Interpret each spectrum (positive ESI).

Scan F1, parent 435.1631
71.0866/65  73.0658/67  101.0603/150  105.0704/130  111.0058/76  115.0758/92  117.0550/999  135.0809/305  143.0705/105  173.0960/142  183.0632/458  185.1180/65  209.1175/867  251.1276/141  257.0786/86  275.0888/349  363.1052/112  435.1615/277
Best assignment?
Tentative formulas, best first: C20H28NaO9+ 0.19. By mass alone: 135.0809 C9H11O+, 117.0550 C5H9O3+, 115.0758 C6H11O2+, 105.0704 C8H9+, 101.0603 C5H9O2+, 73.0658 C4H9O+. RT = 7.8 min

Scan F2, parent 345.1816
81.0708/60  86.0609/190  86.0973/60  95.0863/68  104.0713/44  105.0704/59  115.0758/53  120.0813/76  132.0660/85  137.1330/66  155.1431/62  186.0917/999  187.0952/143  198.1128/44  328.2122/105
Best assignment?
Ion formula probably C19H25N2O4+. RT = 7.7 min.
Assigned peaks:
- 81.0708 = C6H9+
- 86.0609 = C4H8NO+
- 86.0973 = C5H12N+
- 95.0863 = C7H11+
- 104.0713 = C4H10NO2+
- 105.0704 = C8H9+
- 115.0758 = C6H11O2+
- 120.0813 = C8H10N+
- 132.0660 = C5H10NO3+
- 137.1330 = C10H17+
- 155.1431 = C10H19O+ (loss of C9H6N2O3)
- 186.0917 = C12H12NO+ (loss of C7H13NO3)
- 198.1128 = C10H16NO3+ (loss of C9H9NO)

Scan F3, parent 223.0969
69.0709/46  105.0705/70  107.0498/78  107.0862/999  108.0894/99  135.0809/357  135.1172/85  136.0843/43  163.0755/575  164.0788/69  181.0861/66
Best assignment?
Ion C12H15O4+, likely [M+H]+ of C12H14O4; structure open. RT = 7.7 min.
Assigned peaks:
- 69.0709 = C5H9+ (loss of C7H6O4)
- 105.0705 = C8H9+ (loss of C4H6O4)
- 107.0498 = C7H7O+ (loss of C5H8O3)
- 107.0862 = C8H11+ (loss of C4H4O4)
- 135.0809 = C9H11O+ (loss of C3H4O3)
- 135.1172 = C10H15+ (loss of C2O4)
- 163.0755 = C10H11O2+ (loss of C2H4O2)
- 181.0861 = C10H13O3+ (loss of C2H2O)

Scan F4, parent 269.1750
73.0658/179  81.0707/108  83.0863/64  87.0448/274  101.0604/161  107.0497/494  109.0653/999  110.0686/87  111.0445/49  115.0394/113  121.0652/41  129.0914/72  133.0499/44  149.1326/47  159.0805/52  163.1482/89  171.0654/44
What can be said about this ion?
Ion C15H25O4+, likely [M+H]+ of C15H24O4; structure open. RT = 7.8 min.
Assigned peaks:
- 73.0658 = C4H9O+ (loss of C11H16O3)
- 81.0707 = C6H9+ (loss of C9H16O4)
- 83.0863 = C6H11+ (loss of C9H14O4)
- 87.0448 = C4H7O2+ (loss of C11H18O2)
- 101.0604 = C5H9O2+ (loss of C10H16O2)
- 107.0497 = C7H7O+ (loss of C8H18O3)
- 109.0653 = C7H9O+ (loss of C8H16O3)
- 111.0445 = C6H7O2+ (loss of C9H18O2)
- 115.0394 = C5H7O3+ (loss of C10H18O)
- 121.0652 = C8H9O+ (loss of C7H16O3)
- 129.0914 = C7H13O2+ (loss of C8H12O2)
- 133.0499 = C5H9O4+ (loss of C10H16)
- 149.1326 = C11H17+ (loss of C4H8O4)
- 163.1482 = C12H19+ (loss of C3H6O4)
- 171.0654 = C8H11O4+ (loss of C7H14)

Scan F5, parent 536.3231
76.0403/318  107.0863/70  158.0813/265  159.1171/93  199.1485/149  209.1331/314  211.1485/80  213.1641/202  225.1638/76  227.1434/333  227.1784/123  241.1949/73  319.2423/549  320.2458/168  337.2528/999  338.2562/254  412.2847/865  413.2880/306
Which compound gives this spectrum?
By mass alone: 159.1171 C12H15+, 107.0863 C8H11+, 76.0403 C2H6NO2+. RT = 7.7 min

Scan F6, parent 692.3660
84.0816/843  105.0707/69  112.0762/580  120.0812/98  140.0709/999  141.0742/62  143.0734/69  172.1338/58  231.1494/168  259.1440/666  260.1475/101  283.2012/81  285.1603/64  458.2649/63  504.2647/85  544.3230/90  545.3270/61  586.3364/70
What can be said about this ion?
By mass alone: 172.1338 C9H18NO2+, 140.0709 C7H10NO2+, 120.0812 C8H10N+, 112.0762 C6H10NO+, 105.0707 C8H9+, 84.0816 C5H10N+. Possible markers: 84.0816 (lysine or pipecolate immonium). RT = 7.8 min

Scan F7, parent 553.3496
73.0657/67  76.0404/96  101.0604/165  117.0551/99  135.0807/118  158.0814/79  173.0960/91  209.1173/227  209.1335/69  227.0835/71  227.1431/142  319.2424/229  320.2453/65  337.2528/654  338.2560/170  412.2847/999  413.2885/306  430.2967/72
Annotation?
Ion formula probably C29H49N2O8+. RT = 7.8 min.
Assigned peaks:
- 73.0657 = C4H9O+
- 76.0404 = C2H6NO2+
- 101.0604 = C5H9O2+
- 117.0551 = C5H9O3+
- 135.0807 = C9H11O+
- 158.0814 = C7H12NO3+
- 173.0960 = C12H13O+
- 209.1173 = C12H17O3+
- 209.1335 = C16H17+
- 227.1431 = C16H19O+
- 412.2847 = C26H38NO3+ (loss of C3H11NO5)
- 430.2967 = C26H40NO4+ (loss of C3H9NO4)

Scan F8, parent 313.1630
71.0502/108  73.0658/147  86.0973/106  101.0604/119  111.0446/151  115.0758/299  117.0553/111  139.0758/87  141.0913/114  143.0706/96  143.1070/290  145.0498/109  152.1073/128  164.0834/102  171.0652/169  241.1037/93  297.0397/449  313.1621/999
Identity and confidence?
By mass alone: 143.1070 C8H15O2+, 141.0913 C8H13O2+, 117.0553 C5H9O3+, 115.0758 C6H11O2+, 111.0446 C6H7O2+, 101.0604 C5H9O2+, 86.0973 C5H12N+. Possible markers: 86.0973 (leucine or isoleucine immonium). RT = 7.7 min

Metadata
Source: Fusarium fujikuroi
MS platform: Q Exactive
Study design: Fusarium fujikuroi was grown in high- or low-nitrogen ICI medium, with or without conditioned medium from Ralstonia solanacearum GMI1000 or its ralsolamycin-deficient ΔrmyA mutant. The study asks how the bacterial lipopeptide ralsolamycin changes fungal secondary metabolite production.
Material: culture extract
Treatment: unconditioned medium control
Medium: high-nitrogen ICI medium (60 mM NH4NO3)
Title: Fusarium
Keywords: Co-Culture 10% ICI 100% ICI
Repository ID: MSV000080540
